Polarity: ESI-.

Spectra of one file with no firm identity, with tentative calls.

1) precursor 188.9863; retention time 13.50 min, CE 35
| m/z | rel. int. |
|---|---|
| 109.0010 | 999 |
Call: Tentative composition C6H5O5S-. A better scan would help confirm this. Some main peaks are unassigned, so the spectrum may be mixed.

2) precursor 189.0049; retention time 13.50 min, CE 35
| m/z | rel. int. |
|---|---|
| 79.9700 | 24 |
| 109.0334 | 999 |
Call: Tentative composition C7H7O4S-. The selected precursor is its M+2 isotope peak.

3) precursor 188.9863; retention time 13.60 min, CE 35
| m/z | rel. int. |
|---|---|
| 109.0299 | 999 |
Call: Ion C6H5O5S-, likely [M-H]- of C6H6O5S; structure open. (p = 0.70).
Chance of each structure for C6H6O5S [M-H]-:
Pyrocatechol sulfate, O=S(=O)(O)Oc1ccccc1O, p=0.10
Quinol sulfate, O=S(=O)(O)Oc1ccc(O)cc1, p=0.04
resorcinol sulfate, O=S(=O)(O)Oc1cccc(O)c1, p=0.04
not listed, p=0.82

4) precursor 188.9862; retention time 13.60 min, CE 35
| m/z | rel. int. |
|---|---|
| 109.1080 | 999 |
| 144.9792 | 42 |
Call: Tentative composition C6H5O5S-. A better scan would help confirm this. Some main peaks are unassigned, so the spectrum may be mixed.

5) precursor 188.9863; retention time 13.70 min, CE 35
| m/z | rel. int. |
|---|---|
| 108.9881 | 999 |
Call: Tentative composition C6H5O5S-. A better scan would help confirm this. Some main peaks are unassigned, so the spectrum may be mixed.

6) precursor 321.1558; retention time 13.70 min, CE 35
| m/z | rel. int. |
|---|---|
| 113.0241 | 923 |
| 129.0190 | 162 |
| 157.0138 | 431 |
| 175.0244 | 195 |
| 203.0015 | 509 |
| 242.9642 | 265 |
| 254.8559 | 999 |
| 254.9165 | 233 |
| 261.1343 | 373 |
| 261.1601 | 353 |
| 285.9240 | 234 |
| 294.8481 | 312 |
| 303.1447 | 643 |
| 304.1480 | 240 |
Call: Tentative composition C14H25O8-. Some main peaks are unassigned, so the spectrum may be mixed.

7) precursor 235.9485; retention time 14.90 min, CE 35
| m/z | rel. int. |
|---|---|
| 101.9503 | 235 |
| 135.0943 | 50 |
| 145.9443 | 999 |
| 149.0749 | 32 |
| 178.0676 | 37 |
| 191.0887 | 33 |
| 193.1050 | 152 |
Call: Likely inorganic or metal-containing ion. (p = 0.80)

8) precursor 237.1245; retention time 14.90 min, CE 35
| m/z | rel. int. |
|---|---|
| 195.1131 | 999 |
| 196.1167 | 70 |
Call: Tentative composition C12H17N2O3-. (p = 0.69)
